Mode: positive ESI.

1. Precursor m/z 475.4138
m/z 107.0497 intensité 1000 C7H7O+; m/z 116.0992 intensité 72; m/z 149.0599 intensité 769 C9H9O2+; m/z 163.1116 intensité 73 C11H15O+; m/z 167.0706 intensité 352 C9H11O3+; m/z 202.9512 intensité 74; m/z 212.1869 intensité 76; m/z 419.3471 intensité 202
[M+H]+ of C31H54O3; probably octadecyl 3-(3-tert-butyl-4-hydroxyphenyl)propanoate, CCCCCCCCCCCCCCCCCCOC(=O)CCc1ccc(O)c(C(C)(C)C)c1 or a near isomer. Likely class: Fatty Acyls. tR 23.9 min.
Candidates for C31H54O3 [M+H]+, with the chance of each: octadecyl 3-(3-tert-butyl-4-hydroxyphenyl)propanoate, CCCCCCCCCCCCCCCCCCOC(=O)CCc1ccc(O)c(C(C)(C)C)c1: 0.70 | tetradecyl 3-(3,5-ditert-butyl-4-hydroxyphenyl)propanoate, CCCCCCCCCCCCCCOC(=O)CCc1cc(C(C)(C)C)c(O)c(C(C)(C)C)c1: 0.04 | something else: 0.26

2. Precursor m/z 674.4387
m/z 66.0215 intensité 22; m/z 86.0971 intensité 138 C5H12N+; m/z 125.0008 intensité 33; m/z 134.1752 intensité 24; m/z 137.8528 intensité 16; m/z 173.0800 intensité 19; m/z 184.0734 intensité 1000; m/z 242.8463 intensité 20; m/z 246.7567 intensité 19; m/z 323.3395 intensité 22; m/z 437.1653 intensité 21; m/z 674.4390 intensité 540 C35H65NO9P+ (precursor)
Best ion formula, uncertain: C35H65NO9P+. Likely class: Glycerophospholipids. tR 24.1 min.

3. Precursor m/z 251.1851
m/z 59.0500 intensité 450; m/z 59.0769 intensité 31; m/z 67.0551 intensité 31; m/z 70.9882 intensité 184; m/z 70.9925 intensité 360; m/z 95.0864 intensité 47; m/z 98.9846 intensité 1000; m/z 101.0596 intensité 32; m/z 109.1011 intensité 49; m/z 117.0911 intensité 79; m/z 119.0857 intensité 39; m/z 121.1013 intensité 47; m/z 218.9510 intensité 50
Best ion formula, uncertain: C12H27O5+. This spectrum alone may not be enough to confirm it. Some main peaks are unassigned, so the spectrum may be mixed. tR 24.1 min.

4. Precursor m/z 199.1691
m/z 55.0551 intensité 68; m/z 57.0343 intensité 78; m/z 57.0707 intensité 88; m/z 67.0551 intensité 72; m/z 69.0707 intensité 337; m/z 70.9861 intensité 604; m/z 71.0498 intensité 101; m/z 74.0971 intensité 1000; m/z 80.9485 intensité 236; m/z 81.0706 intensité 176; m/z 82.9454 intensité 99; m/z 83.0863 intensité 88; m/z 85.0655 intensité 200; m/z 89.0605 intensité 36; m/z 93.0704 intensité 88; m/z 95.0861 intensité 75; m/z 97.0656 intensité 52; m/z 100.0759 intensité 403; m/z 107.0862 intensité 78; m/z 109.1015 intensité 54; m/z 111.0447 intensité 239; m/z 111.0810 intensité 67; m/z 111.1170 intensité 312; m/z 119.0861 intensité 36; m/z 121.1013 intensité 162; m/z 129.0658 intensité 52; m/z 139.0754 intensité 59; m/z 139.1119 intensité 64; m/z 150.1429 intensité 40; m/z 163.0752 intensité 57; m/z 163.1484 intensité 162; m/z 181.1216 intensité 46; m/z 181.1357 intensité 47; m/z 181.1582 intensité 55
Ion C12H23O2+, likely [M+H]+ of C12H22O2; structure open. Some main peaks are unassigned, so the spectrum may be mixed. tR 24.1 min.

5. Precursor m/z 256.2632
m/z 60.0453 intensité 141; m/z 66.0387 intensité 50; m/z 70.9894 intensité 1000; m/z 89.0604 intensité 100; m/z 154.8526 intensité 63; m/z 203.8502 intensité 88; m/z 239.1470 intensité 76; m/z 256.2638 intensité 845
Best ion formula, uncertain: C16H34NO+. Some main peaks are unassigned, so the spectrum may be mixed. tR 23.7 min.

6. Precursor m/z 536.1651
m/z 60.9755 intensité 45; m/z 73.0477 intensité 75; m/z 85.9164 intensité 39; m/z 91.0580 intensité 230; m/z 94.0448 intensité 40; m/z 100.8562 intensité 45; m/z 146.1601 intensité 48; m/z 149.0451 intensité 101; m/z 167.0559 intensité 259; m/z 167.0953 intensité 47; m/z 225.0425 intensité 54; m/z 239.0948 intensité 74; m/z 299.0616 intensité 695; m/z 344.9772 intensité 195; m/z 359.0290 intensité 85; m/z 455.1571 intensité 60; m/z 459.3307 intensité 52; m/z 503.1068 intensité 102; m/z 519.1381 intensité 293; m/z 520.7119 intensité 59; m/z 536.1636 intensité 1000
Likely siloxane background ion. tR 24.2 min.

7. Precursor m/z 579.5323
m/z 55.0551 intensité 29 C4H7+; m/z 57.0708 intensité 248 C4H9+; m/z 67.0550 intensité 58 C5H7+; m/z 69.0707 intensité 46 C5H9+; m/z 71.0863 intensité 204 C5H11+; m/z 81.0705 intensité 110 C6H9+; m/z 83.0861 intensité 72 C6H11+; m/z 85.1018 intensité 134 C6H13+; m/z 95.0860 intensité 158 C7H11+; m/z 97.1017 intensité 60 C7H13+; m/z 109.1015 intensité 78 C8H13+; m/z 111.1172 intensité 13 C8H15+; m/z 123.1169 intensité 34 C9H15+; m/z 137.1324 intensité 8; m/z 253.2534 intensité 5; m/z 579.5347 intensité 1000 C37H71O4+ (precursor)
Ion C37H71O4+, likely [M+H-H2O]+ of C37H72O5; structure open. Likely class: Glycerolipids. tR 23.9 min.

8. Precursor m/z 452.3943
m/z 72.0610 intensité 215; m/z 89.0602 intensité 704; m/z 133.0861 intensité 354; m/z 239.1487 intensité 1000; m/z 435.3686 intensité 458 C24H51O6+ (loss of NH3); m/z 452.3957 intensité 391 C24H54NO6+ (precursor)
Ion C24H54NO6+, likely [M+NH4]+ of C24H50O6; structure open. tR 24.0 min.
Candidates for C24H50O6 [M+NH4]+, with the chance of each: CCCCCCCCCCCCCCOCCOCCOCCOCCOCCO: 0.43 | CCCCCCCOCCOCCOCCOCCOCCOCCCCCCC: 0.03 | something else: 0.54

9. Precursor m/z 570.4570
m/z 54.9752 intensité 38; m/z 57.0424 intensité 46; m/z 81.9972 intensité 44; m/z 89.0603 intensité 582 C4H9O2+; m/z 133.0862 intensité 206 C6H13O3+; m/z 184.0747 intensité 61; m/z 221.8551 intensité 50; m/z 346.7881 intensité 57; m/z 371.2274 intensité 217; m/z 553.4266 intensité 91; m/z 570.4574 intensité 1000 C29H64NO9+ (precursor)
Ion C29H64NO9+, likely [M+NH4]+ of C29H60O9; structure open. A better scan would help confirm this. tR 24.2 min.
Candidates for C29H60O9 [M+NH4]+, with the chance of each: CCCCCCCCCCCC(C)OCCOCCOCCOCCOCCOCCOCCOCCO: 0.19 | CCCCCCCCCCCCCOCCOCCOCCOCCOCCOCCOCCOCCO: 0.05 | something else: 0.76

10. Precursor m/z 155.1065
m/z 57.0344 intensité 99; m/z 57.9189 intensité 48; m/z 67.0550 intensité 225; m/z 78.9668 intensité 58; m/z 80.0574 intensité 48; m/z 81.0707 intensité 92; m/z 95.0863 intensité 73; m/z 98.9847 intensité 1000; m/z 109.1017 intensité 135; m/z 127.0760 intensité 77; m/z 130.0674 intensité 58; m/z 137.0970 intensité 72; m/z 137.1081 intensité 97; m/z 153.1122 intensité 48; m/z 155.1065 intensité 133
Best ion formula, uncertain: C9H15O2+. This spectrum alone may not be enough to confirm it. Some main peaks are unassigned, so the spectrum may be mixed. tR 24.0 min.

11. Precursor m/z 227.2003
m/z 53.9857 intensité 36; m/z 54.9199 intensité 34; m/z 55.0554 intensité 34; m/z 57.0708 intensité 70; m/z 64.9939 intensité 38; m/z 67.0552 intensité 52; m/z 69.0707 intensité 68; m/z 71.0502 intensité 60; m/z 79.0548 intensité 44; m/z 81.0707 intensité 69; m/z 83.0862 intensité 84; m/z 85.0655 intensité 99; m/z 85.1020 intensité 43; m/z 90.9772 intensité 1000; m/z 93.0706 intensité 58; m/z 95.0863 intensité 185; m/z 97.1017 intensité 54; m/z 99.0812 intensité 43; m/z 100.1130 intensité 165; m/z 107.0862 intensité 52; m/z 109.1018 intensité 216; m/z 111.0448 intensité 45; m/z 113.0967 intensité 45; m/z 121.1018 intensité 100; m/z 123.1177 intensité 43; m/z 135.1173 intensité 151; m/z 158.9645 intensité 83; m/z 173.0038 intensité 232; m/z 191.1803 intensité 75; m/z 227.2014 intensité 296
Ion C14H27O2+, likely [M+H]+ of C14H26O2; structure open. Some main peaks are unassigned, so the spectrum may be mixed. tR 24.1 min.

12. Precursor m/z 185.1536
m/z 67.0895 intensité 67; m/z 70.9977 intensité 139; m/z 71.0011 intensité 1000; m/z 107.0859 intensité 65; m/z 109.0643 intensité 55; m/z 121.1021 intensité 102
Best ion formula, uncertain: C11H21O2+. Some main peaks are unassigned, so the spectrum may be mixed. tR 24.0 min.

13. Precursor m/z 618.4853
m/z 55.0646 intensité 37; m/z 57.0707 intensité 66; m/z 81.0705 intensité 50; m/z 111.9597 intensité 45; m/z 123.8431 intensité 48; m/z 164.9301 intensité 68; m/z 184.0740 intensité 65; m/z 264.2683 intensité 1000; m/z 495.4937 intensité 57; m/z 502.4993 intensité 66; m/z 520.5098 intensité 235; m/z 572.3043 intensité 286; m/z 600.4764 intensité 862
Composition C34H69NO6P+; not identified further. A better scan would help confirm this. tR 23.7 min.

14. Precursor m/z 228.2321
m/z 56.9801 intensité 19; m/z 60.0453 intensité 157 C2H6NO+; m/z 67.0550 intensité 25 C5H7+; m/z 81.0708 intensité 32 C6H9+; m/z 83.0863 intensité 88 C6H11+; m/z 95.0864 intensité 170 C7H11+; m/z 97.0658 intensité 26 C6H9O+; m/z 97.1021 intensité 24 C7H13+; m/z 102.1313 intensité 20; m/z 109.1016 intensité 112 C8H13+; m/z 175.1488 intensité 110; m/z 193.1597 intensité 27; m/z 210.1497 intensité 26; m/z 210.1857 intensité 27; m/z 228.2321 intensité 1000 C14H30NO+ (precursor)
Ion C14H30NO+, likely [M+H]+ of C14H29NO; structure open. tR 24.0 min.

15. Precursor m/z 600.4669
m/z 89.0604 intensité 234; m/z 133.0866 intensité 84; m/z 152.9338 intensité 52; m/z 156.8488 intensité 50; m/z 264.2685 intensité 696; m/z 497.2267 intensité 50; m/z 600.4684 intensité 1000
Composition C30H66NO10+; not identified further. tR 24.0 min.

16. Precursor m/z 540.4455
m/z 63.0614 intensité 53; m/z 89.0605 intensité 591; m/z 133.0860 intensité 302; m/z 327.2014 intensité 212 C14H31O8+; m/z 470.2717 intensité 66; m/z 540.4485 intensité 1000 C28H62NO8+ (precursor)
[M+NH4]+ of C28H58O8; a weak lead is CCCCCCCCCCCCCCOCCOCCOCCOCCOCCOCCOCCO or something close to it. Likely class: Organooxygen compounds. tR 23.7 min.
Candidates for C28H58O8 [M+NH4]+, with the chance of each: CCCCCCCCCCCCCCOCCOCCOCCOCCOCCOCCOCCO: 0.60 | something else: 0.40

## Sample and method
Acquired on: Q Exactive
Preparation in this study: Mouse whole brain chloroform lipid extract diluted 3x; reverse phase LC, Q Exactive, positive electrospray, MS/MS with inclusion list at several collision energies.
Run type: standard
Method: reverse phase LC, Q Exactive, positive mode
Material: lipid standard mix
Title: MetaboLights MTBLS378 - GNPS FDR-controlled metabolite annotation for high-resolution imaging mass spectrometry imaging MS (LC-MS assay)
Keywords: GNPS Metabolomics MetaboLights
